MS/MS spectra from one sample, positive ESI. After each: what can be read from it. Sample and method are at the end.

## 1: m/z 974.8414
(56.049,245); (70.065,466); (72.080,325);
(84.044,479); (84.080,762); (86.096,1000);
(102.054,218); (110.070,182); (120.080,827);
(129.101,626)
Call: Fragments with one fitting formula: 129.101 C6H13N2O+, 120.080 C8H10N+, 110.070 C5H8N3+, 102.054 C4H8NO2+, 86.096 C5H12N+, 84.080 C5H10N+, 84.044 C4H6NO+, 72.080 C4H10N+, 70.065 C4H8N+, 56.049 C3H6N+. Often a marker: 120.080 (phenylalanine immonium), 110.070 (histidine immonium), 86.096 (leucine or isoleucine immonium); isomers are possible. Retention 735 s.

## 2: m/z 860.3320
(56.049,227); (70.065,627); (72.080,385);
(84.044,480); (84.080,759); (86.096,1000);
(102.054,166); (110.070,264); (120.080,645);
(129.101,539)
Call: Fragments with one fitting formula: 129.101 C6H13N2O+, 120.080 C8H10N+, 110.070 C5H8N3+, 102.054 C4H8NO2+, 86.096 C5H12N+, 84.080 C5H10N+, 84.044 C4H6NO+, 72.080 C4H10N+, 70.065 C4H8N+, 56.049 C3H6N+. Often a marker: 120.080 (phenylalanine immonium), 110.070 (histidine immonium), 86.096 (leucine or isoleucine immonium); isomers are possible. Retention 735 s.

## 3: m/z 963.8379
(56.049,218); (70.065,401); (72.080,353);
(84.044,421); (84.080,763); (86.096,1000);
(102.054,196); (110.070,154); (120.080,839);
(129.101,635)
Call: Fragments with one fitting formula: 129.101 C6H13N2O+, 120.080 C8H10N+, 110.070 C5H8N3+, 102.054 C4H8NO2+, 86.096 C5H12N+, 84.080 C5H10N+, 84.044 C4H6NO+, 72.080 C4H10N+, 70.065 C4H8N+, 56.049 C3H6N+. Often a marker: 120.080 (phenylalanine immonium), 110.070 (histidine immonium), 86.096 (leucine or isoleucine immonium); isomers are possible. Retention 735 s.

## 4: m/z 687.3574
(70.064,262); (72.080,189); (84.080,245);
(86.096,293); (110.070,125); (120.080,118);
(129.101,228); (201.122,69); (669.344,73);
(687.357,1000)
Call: Losses from the precursor: H2O to 669.344. Fragments with one fitting formula: 129.101 C6H13N2O+, 120.080 C8H10N+, 110.070 C5H8N3+, 86.096 C5H12N+, 84.080 C5H10N+, 72.080 C4H10N+, 70.064 C4H8N+. Often a marker: 120.080 (phenylalanine immonium), 110.070 (histidine immonium), 86.096 (leucine or isoleucine immonium); isomers are possible. Formula candidates: C35H51N4O10+ 0.47. Retention 735 s.

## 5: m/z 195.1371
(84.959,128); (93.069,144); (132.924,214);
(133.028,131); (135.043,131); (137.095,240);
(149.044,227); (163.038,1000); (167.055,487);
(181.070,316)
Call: Ion C12H19O2+, likely [M+H]+ of C12H18O2; structure open. Some main peaks are unassigned, so the spectrum may be mixed. Retention 735 s.

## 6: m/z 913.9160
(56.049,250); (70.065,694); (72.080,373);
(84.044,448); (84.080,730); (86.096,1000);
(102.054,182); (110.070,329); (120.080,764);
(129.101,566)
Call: Fragments with one fitting formula: 129.101 C6H13N2O+, 120.080 C8H10N+, 110.070 C5H8N3+, 102.054 C4H8NO2+, 86.096 C5H12N+, 84.080 C5H10N+, 84.044 C4H6NO+, 72.080 C4H10N+, 70.065 C4H8N+, 56.049 C3H6N+. Often a marker: 120.080 (phenylalanine immonium), 110.070 (histidine immonium), 86.096 (leucine or isoleucine immonium); isomers are possible. Retention 736 s.

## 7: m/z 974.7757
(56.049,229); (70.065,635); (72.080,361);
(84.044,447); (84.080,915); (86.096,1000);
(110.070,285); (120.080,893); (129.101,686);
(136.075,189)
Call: Fragments with one fitting formula: 136.075 C8H10NO+, 129.101 C6H13N2O+, 120.080 C8H10N+, 110.070 C5H8N3+, 86.096 C5H12N+, 84.080 C5H10N+, 84.044 C4H6NO+, 72.080 C4H10N+, 70.065 C4H8N+, 56.049 C3H6N+. Often a marker: 136.075 (tyrosine immonium), 120.080 (phenylalanine immonium), 110.070 (histidine immonium); isomers are possible. Retention 736 s.

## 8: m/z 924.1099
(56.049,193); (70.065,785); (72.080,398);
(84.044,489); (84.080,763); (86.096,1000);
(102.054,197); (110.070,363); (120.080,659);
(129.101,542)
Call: Fragments with one fitting formula: 129.101 C6H13N2O+, 120.080 C8H10N+, 110.070 C5H8N3+, 102.054 C4H8NO2+, 86.096 C5H12N+, 84.080 C5H10N+, 84.044 C4H6NO+, 72.080 C4H10N+, 70.065 C4H8N+, 56.049 C3H6N+. Often a marker: 120.080 (phenylalanine immonium), 110.070 (histidine immonium), 86.096 (leucine or isoleucine immonium); isomers are possible. Retention 736 s.

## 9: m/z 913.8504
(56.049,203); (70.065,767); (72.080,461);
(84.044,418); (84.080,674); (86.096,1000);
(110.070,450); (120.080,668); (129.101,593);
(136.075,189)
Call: Fragments with one fitting formula: 136.075 C8H10NO+, 129.101 C6H13N2O+, 120.080 C8H10N+, 110.070 C5H8N3+, 86.096 C5H12N+, 84.080 C5H10N+, 84.044 C4H6NO+, 72.080 C4H10N+, 70.065 C4H8N+, 56.049 C3H6N+. Often a marker: 136.075 (tyrosine immonium), 120.080 (phenylalanine immonium), 110.070 (histidine immonium); isomers are possible. Retention 737 s.

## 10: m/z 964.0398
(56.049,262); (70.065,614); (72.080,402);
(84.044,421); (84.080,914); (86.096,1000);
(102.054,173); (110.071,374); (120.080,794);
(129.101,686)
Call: Fragments with one fitting formula: 129.101 C6H13N2O+, 120.080 C8H10N+, 110.071 C5H8N3+, 102.054 C4H8NO2+, 86.096 C5H12N+, 84.080 C5H10N+, 84.044 C4H6NO+, 72.080 C4H10N+, 70.065 C4H8N+, 56.049 C3H6N+. Often a marker: 120.080 (phenylalanine immonium), 110.071 (histidine immonium), 86.096 (leucine or isoleucine immonium); isomers are possible. Retention 737 s.

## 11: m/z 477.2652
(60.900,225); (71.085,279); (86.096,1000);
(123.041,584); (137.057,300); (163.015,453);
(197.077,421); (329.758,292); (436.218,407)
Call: Fragments with one fitting formula: 86.096 C5H12N+, 71.085 C5H11+. Often a marker: 86.096 (leucine or isoleucine immonium); isomers are possible. Retention 737 s.

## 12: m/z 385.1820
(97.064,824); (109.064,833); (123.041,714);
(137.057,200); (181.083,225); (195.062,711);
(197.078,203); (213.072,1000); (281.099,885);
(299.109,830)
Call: Fragments with one fitting formula: 109.064 C7H9O+, 97.064 C6H9O+. Retention 737 s.

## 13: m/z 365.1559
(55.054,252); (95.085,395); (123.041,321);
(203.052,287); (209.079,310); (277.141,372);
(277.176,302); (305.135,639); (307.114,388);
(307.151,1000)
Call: Losses from the precursor: C2H4O2 to 305.135. Fragments with one fitting formula: 95.085 C7H11+, 55.054 C4H7+. Retention 738 s.

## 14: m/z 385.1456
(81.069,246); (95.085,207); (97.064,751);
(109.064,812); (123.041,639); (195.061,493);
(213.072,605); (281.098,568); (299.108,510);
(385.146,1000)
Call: Fragments with one fitting formula: 109.064 C7H9O+, 97.064 C6H9O+, 95.085 C7H11+, 81.069 C6H9+. Retention 738 s.

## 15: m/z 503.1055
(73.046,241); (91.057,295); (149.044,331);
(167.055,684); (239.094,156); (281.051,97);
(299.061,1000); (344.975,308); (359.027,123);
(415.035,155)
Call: Reads as siloxane background ion. Estimated probability 0.95. Retention 738 s.

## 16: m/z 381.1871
(81.069,72) <C6H9+>; (95.085,74) <C7H11+>; (123.041,128) <C5H8NaO2+>;
(193.083,95) <C9H14NaO3+>; (209.077,177) <C9H14NaO4+>; (223.094,93);
(293.170,80) <C15H26NaO4+>; (321.166,94) <C18H25O5+>; (323.146,119);
(381.187,1000) <C18H30NaO7+ precursor>
Call: Tentative composition C18H30NaO7+. This scan alone may not settle the call. Estimated probability 0.78. Retention 738 s.

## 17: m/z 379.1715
(93.069,62) <C7H9+>; (95.085,81) <C7H11+>; (133.101,54) <C10H13+>;
(193.083,68) <C9H14NaO3+>; (231.134,55) <C13H20NaO2+>; (287.237,72);
(291.156,84) <C17H23O4+>; (319.150,67) <C16H24NaO5+>; (321.129,141) <C15H22NaO6+>;
(379.171,1000) <C18H28NaO7+ precursor>
Call: Tentative composition C18H28NaO7+. Estimated probability 0.80. Retention 739 s.

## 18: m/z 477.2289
(123.041,1000) <C5H8NaO2+>; (137.057,563) <C6H10NaO2+>; (181.083,298) <C8H14NaO3+>;
(197.078,604) <C8H14NaO4+>; (211.094,194) <C9H16NaO4+>; (255.119,760) <C11H20NaO5+>;
(269.135,225) <C12H22NaO5+>; (271.114,215) <C11H20NaO6+>; (329.156,223);
(403.194,200) <C19H31O9+>
Call: Tentative composition C20H38NaO11+. Estimated probability 0.56. Retention 739 s.

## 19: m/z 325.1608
(95.085,116) <C7H11+>; (123.041,302) <C5H8NaO2+>; (181.083,207) <C8H14NaO3+>;
(193.082,140) <C9H14NaO3+>; (209.078,128) <C9H14NaO4+>; (237.109,125);
(237.145,125) <C12H22NaO3+>; (251.123,127) <C12H20NaO4+>; (267.119,333) <C12H20NaO5+>;
(325.161,1000) <C15H26NaO6+ precursor>
Call: Tentative composition C15H26NaO6+. Estimated probability 0.84. Retention 739 s.

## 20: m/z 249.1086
(55.054,270) <C4H7+>; (67.054,301) <C5H7+>; (69.069,242) <C5H9+>;
(81.069,330) <C6H9+>; (95.085,415) <C7H11+>; (105.069,383) <C8H9+>;
(107.085,255) <C8H11+>; (119.085,289) <C9H11+>; (133.100,231) <C10H13+>;
(249.109,1000) <C12H18NaO4+ precursor>
Call: Tentative composition C12H18NaO4+. This scan alone may not settle the call. Estimated probability 0.78. Retention 739 s.

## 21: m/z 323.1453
(55.054,63) <C4H7+>; (123.041,117) <C5H8NaO2+>; (123.080,74) <C8H11O+>;
(191.067,58) <C9H12NaO3+>; (209.077,61) <C9H14NaO4+>; (235.130,56) <C14H19O3+>;
(263.125,81) <C15H19O4+>; (265.104,146); (305.135,93);
(323.145,1000) <C15H24NaO6+ precursor>
Call: Ion C15H24NaO6+, likely [M+Na]+ of C15H24O6; structure open. Estimated probability 0.84. Retention 739 s.

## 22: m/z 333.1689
(63.925,24); (69.069,24) <C5H9+>; (81.069,35) <C6H9+>;
(88.074,26); (103.053,26) <C8H7+>; (121.099,36) <C9H13+>;
(134.056,26); (201.029,77); (315.158,141) <C19H23O4+>;
(333.167,1000) <C19H25O5+ precursor>
Call: Tentative composition C19H25O5+. Estimated probability 0.79. Retention 740 s.
Structure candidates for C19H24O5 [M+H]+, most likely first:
- CC1CC=CC2C(O)C3OC4=C(C(=O)OC42CC3C)C(=O)C(C)C1, p=16%
- Greensporone C, COc1cc(O)cc2c1C(=O)OC(C)CCCCCC=CC(=O)C2, p=9%
- COc1cc(O)cc2c1C(=O)OC(C)CCCC(=O)CCCC=C2, p=4%
- not listed, p=71%

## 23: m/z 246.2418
(57.069,736) <C4H9+>; (70.065,639); (81.069,634) <C6H9+>;
(88.075,922); (93.069,778) <C7H9+>; (95.085,693) <C7H11+>;
(106.085,607); (107.085,630) <C8H11+>; (121.100,1000) <C9H13+>;
(229.234,604)
Call: Ion formula C14H32NO2+; adduct and structure open. This scan alone may not settle the call. Estimated probability 0.96. Retention 740 s.

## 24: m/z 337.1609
(55.054,151) <C4H7+>; (57.033,125) <C3H5O+>; (67.054,262) <C5H7+>;
(69.069,184) <C5H9+>; (81.069,272) <C6H9+>; (95.085,249) <C7H11+>;
(109.100,130) <C8H13+>; (279.118,131) <C13H20NaO5+>; (279.156,195) <C14H24NaO4+>;
(337.160,1000) <C16H26NaO6+ precursor>
Call: Ion C16H26NaO6+, likely [M+Na]+ of C16H26O6; structure open. Estimated probability 0.74. Retention 740 s.

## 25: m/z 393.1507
(57.069,396) <C4H9+>; (71.085,363) <C5H11+>; (149.022,1000) <C8H5O3+>;
(150.026,988); (151.028,603); (305.171,488) <C16H26NaO4+>;
(333.167,264); (335.143,604) <C16H24NaO6+>; (335.182,365);
(393.149,529) <C18H26NaO8+ precursor>
Call: Tentative composition C18H26NaO8+. This scan alone may not settle the call. Estimated probability 0.78. Retention 741 s.
Structure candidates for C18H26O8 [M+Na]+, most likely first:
- Boronolide, CCCCC(OC(C)=O)C(OC(C)=O)C(OC(C)=O)C1CC=CC(=O)O1, p=8%
- CC(=O)OC(C)CC(CC(CC1CC=CC(=O)O1)OC(C)=O)OC(C)=O, p=3%
- not listed, p=89%

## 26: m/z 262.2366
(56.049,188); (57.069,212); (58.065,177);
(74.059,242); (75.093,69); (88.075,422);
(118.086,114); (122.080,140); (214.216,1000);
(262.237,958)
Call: Formula candidates: C14H32NO3+ 0.85. Assuming C14H32NO3+: fragments: 214.216 C13H28NO+, 122.080 C4H12NO3+, 118.086 C5H12NO2+, 88.075 C4H10NO+, 74.059 C3H8NO+, 58.065 C3H8N+, 57.069 C4H9+, 56.049 C3H6N+. Retention 741 s.

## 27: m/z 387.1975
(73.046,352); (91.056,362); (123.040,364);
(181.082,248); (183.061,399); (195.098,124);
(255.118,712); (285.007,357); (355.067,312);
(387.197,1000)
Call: Not annotated. Retention 742 s.

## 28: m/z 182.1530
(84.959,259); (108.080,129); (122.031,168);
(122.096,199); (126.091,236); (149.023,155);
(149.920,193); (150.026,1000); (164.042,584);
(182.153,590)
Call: Tentative composition C11H20NO+. The call may need more than this one scan. Some main peaks are unassigned, so the spectrum may be mixed. Retention 742 s.

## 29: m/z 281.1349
(69.069,149) <C5H9+>; (73.046,175); (81.069,171) <C6H9+>;
(91.056,221); (95.085,227) <C7H11+>; (123.080,166) <C8H11O+>;
(223.093,155) <C10H16NaO4+>; (266.998,525); (269.014,163);
(281.135,1000) <C13H22NaO5+ precursor>
Call: Tentative composition C13H22NaO5+. Another ion of the same compound would help confirm this. Estimated probability 0.84. Retention 743 s.

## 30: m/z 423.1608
(123.041,854) <C5H8NaO2+>; (193.083,676) <C9H14NaO3+>; (209.079,439) <C11H13O4+>;
(293.132,522); (309.130,498) <C14H22NaO6+>; (333.129,875) <C16H22NaO6+>;
(349.159,422) <C17H26NaO6+>; (363.177,1000); (365.156,1000) <C19H25O7+>;
(365.198,590)
Call: Tentative composition C19H28NaO9+. Estimated probability 0.57. Retention 743 s.

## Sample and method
Instrument: Orbitrap Fusion Lumos
Study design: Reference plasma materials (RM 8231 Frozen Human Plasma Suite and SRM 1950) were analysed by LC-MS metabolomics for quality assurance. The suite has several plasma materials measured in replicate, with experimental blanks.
Method: C18 HSS T3, positive mode
Run type: blank
Title: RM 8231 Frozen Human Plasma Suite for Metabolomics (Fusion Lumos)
